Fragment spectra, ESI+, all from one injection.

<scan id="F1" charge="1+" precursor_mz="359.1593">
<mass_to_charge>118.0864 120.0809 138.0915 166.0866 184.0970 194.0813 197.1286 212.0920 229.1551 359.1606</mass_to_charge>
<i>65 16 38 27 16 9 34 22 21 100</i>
<ion>"C5H12NO2+" "" "C8H12NO+" "C9H12NO2+" "C9H14NO3+" "C10H12NO3+" "C10H17N2O2+" "C10H14NO4+" "" "C19H23N2O5+ (precursor)"</ion>
</scan>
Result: Ion formula probably C19H23N2O5+. Estimated probability 0.67. Eluted at 3.4 min.

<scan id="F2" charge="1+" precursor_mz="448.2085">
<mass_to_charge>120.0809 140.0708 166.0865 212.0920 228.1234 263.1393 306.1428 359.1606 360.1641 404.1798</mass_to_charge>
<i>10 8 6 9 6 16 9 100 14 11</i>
<ion>"" "C7H10NO2+" "C9H12NO2+" "C10H14NO4+" "C11H18NO4+" "C14H19N2O3+" "" "C19H23N2O5+ (loss of C3H7NO2)" "" ""</ion>
</scan>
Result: Likely formula C22H29N3O7 ([M+H]+, ion C22H30N3O7+). Estimated probability 0.80. Eluted at 3.4 min.

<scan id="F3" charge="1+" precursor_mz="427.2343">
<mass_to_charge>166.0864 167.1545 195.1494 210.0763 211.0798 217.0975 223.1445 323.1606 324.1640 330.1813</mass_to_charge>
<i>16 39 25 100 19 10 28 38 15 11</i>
<ion>"C9H12NO2+" "C10H19N2+" "C11H19N2O+" "C10H12NO4+" "" "C12H13N2O2+" "C12H19N2O2+" "" "" "C18H24N3O3+ (loss of C5H7NO)"</ion>
</scan>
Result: Likely formula C23H30N4O4 ([M+H]+, ion C23H31N4O4+). A better scan would help confirm this. Estimated probability 0.87. Eluted at 3.4 min.

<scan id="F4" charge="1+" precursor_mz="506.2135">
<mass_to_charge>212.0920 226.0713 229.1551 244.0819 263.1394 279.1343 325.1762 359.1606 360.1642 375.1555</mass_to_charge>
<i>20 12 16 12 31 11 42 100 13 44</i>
<ion>"C10H14NO4+" "C10H12NO5+" "C11H21N2O3+" "C10H14NO6+" "C14H19N2O3+" "C14H19N2O4+" "C16H25N2O5+" "C19H23N2O5+" "" "C19H23N2O6+"</ion>
</scan>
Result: Ion formula probably C24H32N3O9+. Estimated probability 0.75. Eluted at 3.4 min.

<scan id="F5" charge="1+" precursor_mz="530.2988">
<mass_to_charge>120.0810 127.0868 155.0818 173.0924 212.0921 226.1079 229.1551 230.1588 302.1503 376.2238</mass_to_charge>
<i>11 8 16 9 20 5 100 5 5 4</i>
<ion>"" "C6H11N2O+" "C7H11N2O2+" "C7H13N2O3+" "C10H14NO4+" "C11H16NO4+" "C11H21N2O3+" "" "C16H20N3O3+" "C20H30N3O4+"</ion>
</scan>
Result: [M+H]+ of C27H39N5O6; a weak lead is CCC(C)C(NC(=O)C1CCCN1C(=O)C(Cc1ccccc1)NC(=O)C1CCCN1C(=O)CN)C(=O)O or something close to it. Estimated probability 0.51. Eluted at 3.5 min.

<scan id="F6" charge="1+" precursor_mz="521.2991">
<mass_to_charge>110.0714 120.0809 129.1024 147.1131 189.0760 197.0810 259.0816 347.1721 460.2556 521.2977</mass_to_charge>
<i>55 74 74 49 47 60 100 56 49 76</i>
<ion>"C5H8N3+" "" "" "C6H15N2O2+" "C8H13O5+" "C10H13O4+" "C11H15O7+" "C17H23N4O4+" "C25H36N2O6+•" "C26H41N4O7+ (precursor)"</ion>
</scan>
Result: Likely formula C26H40N4O7 ([M+H]+, ion C26H41N4O7+). Estimated probability 0.75. Eluted at 3.5 min.

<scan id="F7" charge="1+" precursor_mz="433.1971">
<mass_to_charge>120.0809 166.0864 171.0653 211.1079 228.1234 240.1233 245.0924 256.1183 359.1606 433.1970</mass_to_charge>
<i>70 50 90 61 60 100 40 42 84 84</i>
<ion>"" "C9H12NO2+" "C8H11O4+" "C10H15N2O3+" "C11H18NO4+" "C12H18NO4+" "C13H13N2O3+" "C12H18NO5+" "C19H23N2O5+ (loss of C3H6O2)" "C22H29N2O7+ (precursor)"</ion>
</scan>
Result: Likely formula C22H28N2O7 ([M+H]+, ion C22H29N2O7+). Estimated probability 0.72. Eluted at 3.5 min.

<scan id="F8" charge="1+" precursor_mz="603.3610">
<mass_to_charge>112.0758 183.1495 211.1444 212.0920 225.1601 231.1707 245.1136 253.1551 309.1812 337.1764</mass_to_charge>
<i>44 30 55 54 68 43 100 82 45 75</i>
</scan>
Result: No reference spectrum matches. Formula: undetermined. Low-mass fragments fit 112.0758 C6H10NO+. Eluted at 3.5 min.

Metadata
Organism: Methylibium sp. YR605
MS platform: Q Exactive
This injection: extract: methanol-water (1:1); medium: R2A; material: culture supernatant; strain: Methylibium sp. YR605; method: C18 reverse phase, positive mode, Q Exactive
Title: Populus trees 153 microbial isolates
